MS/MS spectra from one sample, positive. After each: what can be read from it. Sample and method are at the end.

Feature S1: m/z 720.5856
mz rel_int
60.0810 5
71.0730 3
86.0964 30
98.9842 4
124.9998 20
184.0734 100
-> Fragments with one fitting formula: 86.0964 C5H12N+, 60.0810 C3H10N+. Retention 3.4 min.

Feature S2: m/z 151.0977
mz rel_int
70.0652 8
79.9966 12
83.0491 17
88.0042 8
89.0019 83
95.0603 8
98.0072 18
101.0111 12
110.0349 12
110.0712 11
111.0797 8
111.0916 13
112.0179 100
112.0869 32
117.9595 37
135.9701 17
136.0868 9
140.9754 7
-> Ion formula probably C7H11N4+. This ion alone may not settle the call. Much of the strong signal is not assigned to this ion. Retention 3.5 min.

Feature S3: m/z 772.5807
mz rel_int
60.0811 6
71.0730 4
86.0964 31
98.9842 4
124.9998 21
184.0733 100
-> Fragments with one fitting formula: 86.0964 C5H12N+, 60.0811 C3H10N+. Retention 3.5 min.

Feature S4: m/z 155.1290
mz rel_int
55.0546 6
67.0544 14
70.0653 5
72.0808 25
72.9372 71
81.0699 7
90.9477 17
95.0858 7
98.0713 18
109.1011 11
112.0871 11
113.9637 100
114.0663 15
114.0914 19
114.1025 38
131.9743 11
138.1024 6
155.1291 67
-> Composition C7H15N4+; not identified further. Much of the strong signal is not assigned to this ion. Retention 3.5 min.

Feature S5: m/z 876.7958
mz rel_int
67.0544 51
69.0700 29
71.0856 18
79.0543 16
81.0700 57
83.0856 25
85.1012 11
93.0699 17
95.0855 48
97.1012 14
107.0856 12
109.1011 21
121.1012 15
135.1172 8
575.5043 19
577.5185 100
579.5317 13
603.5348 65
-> Fragments with one fitting formula: 135.1172 C10H15+, 121.1012 C9H13+, 109.1011 C8H13+, 107.0856 C8H11+, 97.1012 C7H13+, 95.0855 C7H11+, 93.0699 C7H9+, 85.1012 C6H13+, 83.0856 C6H11+, 81.0700 C6H9+, 79.0543 C6H7+, 71.0856 C5H11+, 69.0700 C5H9+, 67.0544 C5H7+. Retention 4.0 min.

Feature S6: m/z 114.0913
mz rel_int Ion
55.0545 3 C4H7+
56.0496 1 C3H6N+
68.0495 2 C4H6N+
69.0699 6 C5H9+
70.0652 4 C4H8N+
72.0444 3 C3H6NO+
72.0807 4 C4H10N+
79.0542 9 C6H7+
84.0637 3
86.0712 7
86.0964 1 C5H12N+
96.0807 7 C6H10N+
97.0650 3 C6H9O+
97.0760 3
104.0818 1
114.0913 100 C6H12NO+ (precursor)
-> [M+H]+ of C6H11NO, probably Caprolactam, OC1=NCCCCC1. Retention 4.4 min.
Candidates for C6H11NO [M+H]+, with the chance of each: Caprolactam, OC1=NCCCCC1 (74%); other (26%)

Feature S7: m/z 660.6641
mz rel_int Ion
56.0499 5 C3H6N+
57.0702 4
67.0543 5 C5H7+
79.0543 5 C6H7+
81.0699 5 C6H9+
82.0652 27 C5H8N+
93.0700 4 C7H9+
95.0858 5 C7H11+
96.0810 5 C6H10N+
264.2686 23 C18H34N+
280.3008 6 C19H38N+
292.3000 100 C20H38N+
310.3100 11 C20H40NO+
660.6656 5 C44H86NO2+ (precursor)
-> A weak lead: Cer 44:1;O2, C44H87NO3, [M+H-H2O]+. Retention 4.7 min.

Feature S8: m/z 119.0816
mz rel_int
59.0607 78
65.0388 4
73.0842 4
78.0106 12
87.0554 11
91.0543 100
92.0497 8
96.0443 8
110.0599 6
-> Ion formula probably C4H11N2O2+. This ion alone may not settle the call. Retention 5.5 min.

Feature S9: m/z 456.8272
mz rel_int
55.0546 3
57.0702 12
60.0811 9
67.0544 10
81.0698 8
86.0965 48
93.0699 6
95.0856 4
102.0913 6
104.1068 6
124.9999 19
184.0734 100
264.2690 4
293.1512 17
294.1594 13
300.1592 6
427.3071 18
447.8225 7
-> Fragments with one fitting formula: 104.1068 C5H14NO+, 102.0913 C5H12NO+, 93.0699 C7H9+, 86.0965 C5H12N+, 81.0698 C6H9+, 67.0544 C5H7+, 60.0811 C3H10N+, 57.0702 C4H9+. Retention 5.7 min.

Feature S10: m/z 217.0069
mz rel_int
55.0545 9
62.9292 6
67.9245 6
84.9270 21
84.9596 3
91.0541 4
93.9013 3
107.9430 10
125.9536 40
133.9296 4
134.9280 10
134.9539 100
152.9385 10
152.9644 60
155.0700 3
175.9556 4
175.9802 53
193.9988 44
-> Likely inorganic or metal-containing ion. Retention 5.7 min.

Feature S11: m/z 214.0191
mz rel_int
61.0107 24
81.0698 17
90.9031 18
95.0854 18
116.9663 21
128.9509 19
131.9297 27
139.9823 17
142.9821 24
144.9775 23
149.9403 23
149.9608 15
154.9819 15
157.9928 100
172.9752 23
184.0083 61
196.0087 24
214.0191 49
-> Precursor loses H2O to 196.0087, CH2O to 184.0083. Retention 6.7 min.

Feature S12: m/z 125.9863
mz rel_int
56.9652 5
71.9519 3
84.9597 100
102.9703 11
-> Reads as calcium adduct ion (CaC3H4NO2+). Retention 7.5 min.

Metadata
Acquired on: Q Exactive
Method: Q Exactive, positive mode, ddMS2
Run type: blank
Project: Mice GIMap Oesophagus Positive
